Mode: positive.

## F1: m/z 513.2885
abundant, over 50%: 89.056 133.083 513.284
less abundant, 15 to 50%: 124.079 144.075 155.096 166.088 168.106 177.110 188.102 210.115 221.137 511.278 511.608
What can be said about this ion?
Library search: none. No formula scored well. Small ions: 144.075 C5H10N3O2+. Elutes at 3.1 min.

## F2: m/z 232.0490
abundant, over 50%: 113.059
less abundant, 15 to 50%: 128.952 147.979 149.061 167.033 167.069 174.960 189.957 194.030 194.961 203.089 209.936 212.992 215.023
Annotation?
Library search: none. Formula candidates: C8H11ClN3O3+, score 0.18. Neutral losses: NH3 to 215.023. Elutes at 1.3 min.

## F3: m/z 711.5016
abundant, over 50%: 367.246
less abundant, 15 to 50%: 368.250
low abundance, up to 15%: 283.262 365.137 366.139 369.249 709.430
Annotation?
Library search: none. Formula candidates: C40H71O10+, score 0.18. Elutes at 5.1 min.

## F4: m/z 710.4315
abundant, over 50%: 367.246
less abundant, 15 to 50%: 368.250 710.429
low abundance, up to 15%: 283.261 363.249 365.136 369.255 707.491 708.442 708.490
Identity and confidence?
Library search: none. Formula candidates: C34H64NO14+, score 0.09. Elutes at 5.1 min.

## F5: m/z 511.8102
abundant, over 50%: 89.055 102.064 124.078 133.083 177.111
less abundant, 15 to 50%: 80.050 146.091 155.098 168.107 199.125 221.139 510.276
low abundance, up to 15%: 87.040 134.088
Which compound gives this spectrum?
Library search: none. No formula scored well. Small ions: 102.064 C3H8N3O+, 80.050 C5H6N+. Elutes at 3.2 min.

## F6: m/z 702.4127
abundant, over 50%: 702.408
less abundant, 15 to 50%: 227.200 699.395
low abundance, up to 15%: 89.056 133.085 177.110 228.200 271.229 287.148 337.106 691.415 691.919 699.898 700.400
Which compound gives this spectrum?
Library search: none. No formula scored well. Elutes at 4.3 min.

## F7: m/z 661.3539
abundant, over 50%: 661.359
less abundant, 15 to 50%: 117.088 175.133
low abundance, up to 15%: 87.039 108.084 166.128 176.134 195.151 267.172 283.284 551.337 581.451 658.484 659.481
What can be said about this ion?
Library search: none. No formula scored well. Elutes at 6.3 min.

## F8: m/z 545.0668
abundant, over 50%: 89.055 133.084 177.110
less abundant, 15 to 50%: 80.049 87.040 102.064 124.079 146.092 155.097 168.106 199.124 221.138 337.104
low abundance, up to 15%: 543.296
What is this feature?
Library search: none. No formula scored well. Small ions: 102.064 C3H8N3O+, 80.049 C5H6N+. Elutes at 3.3 min.

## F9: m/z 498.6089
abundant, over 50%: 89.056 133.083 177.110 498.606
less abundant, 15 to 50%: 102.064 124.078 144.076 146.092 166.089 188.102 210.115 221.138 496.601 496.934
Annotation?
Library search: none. No formula scored well. Small ions: 102.064 C3H8N3O+. Elutes at 3.1 min.

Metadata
Source: Homo sapiens
Mass spectrometer: maXis
Study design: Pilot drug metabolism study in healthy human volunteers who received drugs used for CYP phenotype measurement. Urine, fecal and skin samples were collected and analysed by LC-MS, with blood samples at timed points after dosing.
Sample: material: skin; clinical group: healthy
Title: DrugMetabolism
Keywords: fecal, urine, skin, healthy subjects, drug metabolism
